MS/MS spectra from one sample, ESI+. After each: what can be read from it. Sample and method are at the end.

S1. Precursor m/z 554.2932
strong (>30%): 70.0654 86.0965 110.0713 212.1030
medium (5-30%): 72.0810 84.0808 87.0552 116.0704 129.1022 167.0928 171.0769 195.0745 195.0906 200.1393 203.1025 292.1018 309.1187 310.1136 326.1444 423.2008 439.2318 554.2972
Small ions: 110.0713 C5H8N3+, 86.0965 C5H12N+, 70.0654 C4H8N+. tR 2.4 min.

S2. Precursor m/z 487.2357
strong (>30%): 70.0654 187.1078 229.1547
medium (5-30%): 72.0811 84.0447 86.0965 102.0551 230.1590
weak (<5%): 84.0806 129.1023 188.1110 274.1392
Small ions: 86.0965 C5H12N+, 84.0447 C4H6NO+, 70.0654 C4H8N+. tR 1.9 min.

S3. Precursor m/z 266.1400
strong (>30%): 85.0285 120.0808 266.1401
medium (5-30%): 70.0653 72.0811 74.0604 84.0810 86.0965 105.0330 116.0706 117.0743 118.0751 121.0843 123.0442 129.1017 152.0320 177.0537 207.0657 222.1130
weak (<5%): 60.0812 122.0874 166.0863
Precursor loses C3H9N to 207.0657. Small ions: 120.0808 C8H10N+, 85.0285 C4H5O2+, 72.0811 C4H10N+. tR 1.9 min.

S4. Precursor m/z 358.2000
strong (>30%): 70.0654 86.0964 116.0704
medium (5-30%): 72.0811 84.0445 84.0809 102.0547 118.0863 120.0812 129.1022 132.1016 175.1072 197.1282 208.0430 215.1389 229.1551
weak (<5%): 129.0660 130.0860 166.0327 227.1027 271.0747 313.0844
Small ions: 116.0704 C5H10NO2+, 86.0964 C5H12N+, 70.0654 C4H8N+. tR 1.5 min.

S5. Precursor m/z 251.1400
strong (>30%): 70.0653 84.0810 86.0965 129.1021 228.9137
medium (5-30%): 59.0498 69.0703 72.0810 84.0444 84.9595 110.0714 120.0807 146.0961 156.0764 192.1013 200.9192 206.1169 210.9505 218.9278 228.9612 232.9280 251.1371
Small ions: 129.1021 C6H13N2O+, 86.0965 C5H12N+, 70.0653 C4H8N+. tR 1.2 min.

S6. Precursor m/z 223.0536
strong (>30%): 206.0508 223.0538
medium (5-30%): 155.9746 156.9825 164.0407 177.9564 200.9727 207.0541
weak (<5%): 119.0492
Ranked ion formulas (unconfirmed): C10H11N2O2S+ (43% of fragment height). tR 1.6 min.

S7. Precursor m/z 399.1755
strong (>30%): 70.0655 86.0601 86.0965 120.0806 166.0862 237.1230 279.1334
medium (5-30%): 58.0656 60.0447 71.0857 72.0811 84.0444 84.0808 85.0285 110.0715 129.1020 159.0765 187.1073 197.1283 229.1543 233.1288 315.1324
C18H27N2O8+; most likely C18H26N2O8 as [M+H]+. No structure assigned. tR 1.5 min.
Chance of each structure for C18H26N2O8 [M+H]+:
- CC(NC1OC(CO)C(O)C(O)C1O)C(=O)NC(Cc1ccccc1)C(=O)O (in silico) (0.12)
- none of these (0.88)

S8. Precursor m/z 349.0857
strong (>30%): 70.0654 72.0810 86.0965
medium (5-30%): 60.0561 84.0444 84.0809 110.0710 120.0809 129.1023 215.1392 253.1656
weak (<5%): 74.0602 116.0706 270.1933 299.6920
Small ions: 86.0965 C5H12N+, 72.0810 C4H10N+, 70.0654 C4H8N+. tR 2.6 min.

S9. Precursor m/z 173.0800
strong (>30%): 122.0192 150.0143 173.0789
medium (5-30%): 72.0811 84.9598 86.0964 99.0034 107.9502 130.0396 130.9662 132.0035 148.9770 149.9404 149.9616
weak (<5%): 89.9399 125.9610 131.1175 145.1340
Small ions: 130.0396 C7H4N3+. tR 1.8 min.

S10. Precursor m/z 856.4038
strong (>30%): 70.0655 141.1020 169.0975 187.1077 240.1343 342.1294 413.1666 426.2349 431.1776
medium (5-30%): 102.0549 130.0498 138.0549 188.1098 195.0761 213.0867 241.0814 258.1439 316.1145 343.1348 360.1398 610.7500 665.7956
Tentative composition C36H58N9O15+. tR 2.3 min.
Chance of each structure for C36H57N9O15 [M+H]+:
- CC(=O)NC(CO)C(=O)NC(CCC(=O)O)C(=O)NC(C(=O)NC(C)C(=O)N1CCCC1C(=O)NC(C)C(=O)NC(C)C(=O)N1CCCC1C(=O)NC(C)C(=O)O)C(C)O (in silico) (0.12)
- none of these (0.88)

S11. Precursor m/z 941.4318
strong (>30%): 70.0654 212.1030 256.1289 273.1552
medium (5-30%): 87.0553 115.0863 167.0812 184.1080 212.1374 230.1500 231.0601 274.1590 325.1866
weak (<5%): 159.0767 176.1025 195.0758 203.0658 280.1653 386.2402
Small ions: 115.0863 C5H11N2O+, 87.0553 C3H7N2O+, 70.0654 C4H8N+. tR 2.3 min.

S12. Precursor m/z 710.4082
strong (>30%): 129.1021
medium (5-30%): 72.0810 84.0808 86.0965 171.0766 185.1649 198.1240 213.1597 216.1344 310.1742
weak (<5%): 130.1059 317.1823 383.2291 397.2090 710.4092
Small ions: 129.1021 C6H13N2O+, 84.0808 C5H10N+, 72.0810 C4H10N+. tR 2.1 min.

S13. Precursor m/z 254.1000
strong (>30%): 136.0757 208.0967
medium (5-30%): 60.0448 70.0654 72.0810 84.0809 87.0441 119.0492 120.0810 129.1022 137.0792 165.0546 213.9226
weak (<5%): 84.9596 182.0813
Small ions: 87.0441 C4H7O2+, 84.0809 C5H10N+, 70.0654 C4H8N+. tR 1.4 min.

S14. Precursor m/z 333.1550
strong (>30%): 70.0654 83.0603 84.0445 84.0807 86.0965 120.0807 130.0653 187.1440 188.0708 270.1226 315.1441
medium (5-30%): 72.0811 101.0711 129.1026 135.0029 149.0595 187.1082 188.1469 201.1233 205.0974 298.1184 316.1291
Tentatively Glutaminyl-tryptophan, NC(=O)CCC(N)C(=O)NC(Cc1c[nH]c2ccccc12)C(=O)O or a related isomer (C16H20N4O4, [M+H]+). tR 1.5 min.
Chance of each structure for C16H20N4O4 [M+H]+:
- Glutaminyl-tryptophan, NC(=O)CCC(N)C(=O)NC(Cc1c[nH]c2ccccc12)C(=O)O (0.58)
- none of these (0.42)

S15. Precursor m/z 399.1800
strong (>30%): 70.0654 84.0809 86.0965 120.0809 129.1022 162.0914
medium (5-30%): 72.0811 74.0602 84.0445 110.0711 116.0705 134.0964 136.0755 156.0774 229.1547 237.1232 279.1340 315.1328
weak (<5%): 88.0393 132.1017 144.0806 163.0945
Small ions: 120.0809 C8H10N+, 86.0965 C5H12N+, 70.0654 C4H8N+. tR 2.2 min.

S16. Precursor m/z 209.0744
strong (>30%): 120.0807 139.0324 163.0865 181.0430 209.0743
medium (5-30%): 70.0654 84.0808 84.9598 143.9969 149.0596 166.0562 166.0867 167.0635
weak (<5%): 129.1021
Ranked ion formulas (unconfirmed): C10H13N2OS+ (70% of fragment height). If right, neutral C10H12N2OS, [M+H]+. Precursor loses C2H4 to 181.0430, C2H2O to 167.0635. Small ions: 120.0807 C8H10N+, 84.0808 C5H10N+, 70.0654 C4H8N+. tR 2.2 min.

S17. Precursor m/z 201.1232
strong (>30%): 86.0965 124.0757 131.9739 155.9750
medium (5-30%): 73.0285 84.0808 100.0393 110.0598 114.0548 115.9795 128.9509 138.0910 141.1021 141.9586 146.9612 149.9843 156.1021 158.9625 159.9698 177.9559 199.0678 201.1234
Tentative composition C9H17N2O3+. tR 2.8 min.

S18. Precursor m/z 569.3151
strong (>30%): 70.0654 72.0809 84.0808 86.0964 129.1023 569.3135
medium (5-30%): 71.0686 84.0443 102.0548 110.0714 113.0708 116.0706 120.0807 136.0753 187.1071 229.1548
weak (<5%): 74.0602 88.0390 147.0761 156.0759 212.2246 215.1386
Small ions: 129.1023 C6H13N2O+, 86.0964 C5H12N+, 70.0654 C4H8N+. tR 3.0 min.

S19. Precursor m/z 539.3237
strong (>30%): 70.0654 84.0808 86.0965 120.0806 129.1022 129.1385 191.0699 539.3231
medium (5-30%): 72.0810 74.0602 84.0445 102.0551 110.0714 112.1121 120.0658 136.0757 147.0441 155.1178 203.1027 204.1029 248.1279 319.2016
C30H43N4O5+; most likely C30H42N4O5 as [M+H]+. No structure assigned. This scan alone may not settle the call. tR 2.8 min.
Chance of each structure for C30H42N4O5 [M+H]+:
- COc1ccc(C=CC(=O)N2CCCCNCCCNC(c3ccc(O)cc3)CC(=O)NCCC2)cc1OC (in silico) (0.11)
- none of these (0.89)

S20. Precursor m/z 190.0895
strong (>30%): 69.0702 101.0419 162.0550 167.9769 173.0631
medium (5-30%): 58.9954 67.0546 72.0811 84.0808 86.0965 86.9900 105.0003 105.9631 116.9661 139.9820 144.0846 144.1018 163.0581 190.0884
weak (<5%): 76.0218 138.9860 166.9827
C8H16NO2S+; most likely C8H15NO2S as [M+H]+. No structure assigned. tR 1.2 min.
Chance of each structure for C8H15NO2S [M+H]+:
- 2-(2-methylpropyl)-1,3-thiazolidine-4-carboxylic acid, CC(C)CC1NC(C(=O)O)CS1 (0.10)
- 2-butan-2-yl-1,3-thiazolidine-4-carboxylic acid, CCC(C)C1NC(C(=O)O)CS1 (0.10)
- 2-butyl-1,3-thiazolidine-4-carboxylic acid, CCCCC1NC(C(=O)O)CS1 (0.07)
- 2-(tert-butyl)-1,3-thiazolane-4-carboxylic acid, CC(C)(C)C1NC(C(=O)O)CS1 (0.04)
- 2,2-diethyl-1,3-thiazolidine-4-carboxylic acid, CCC1(CC)NC(C(=O)O)CS1 (0.03)
- none of these (0.66)

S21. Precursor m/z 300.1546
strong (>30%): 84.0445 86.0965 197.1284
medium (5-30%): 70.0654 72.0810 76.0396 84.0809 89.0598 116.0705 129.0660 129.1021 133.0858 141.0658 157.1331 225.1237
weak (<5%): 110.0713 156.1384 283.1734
C13H22N3O5+; most likely C13H21N3O5 as [M+H]+. No structure assigned. tR 1.5 min.

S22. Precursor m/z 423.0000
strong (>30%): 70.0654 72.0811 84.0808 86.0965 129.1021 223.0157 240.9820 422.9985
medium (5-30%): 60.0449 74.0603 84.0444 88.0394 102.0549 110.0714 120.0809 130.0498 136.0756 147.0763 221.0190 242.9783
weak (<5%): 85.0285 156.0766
Small ions: 86.0965 C5H12N+, 84.0808 C5H10N+, 70.0654 C4H8N+. tR 2.2 min.

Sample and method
Organism: Homo sapiens
Mass spectrometer: Q Exactive
Study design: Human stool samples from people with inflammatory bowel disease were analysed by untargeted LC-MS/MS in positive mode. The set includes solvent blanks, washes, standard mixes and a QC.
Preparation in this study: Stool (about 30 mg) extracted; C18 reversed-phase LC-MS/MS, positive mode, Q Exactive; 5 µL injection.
Material: feces
Clinical group: inflammatory bowel disease
Method: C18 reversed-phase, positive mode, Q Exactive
Title: SEED - Hyperbaric
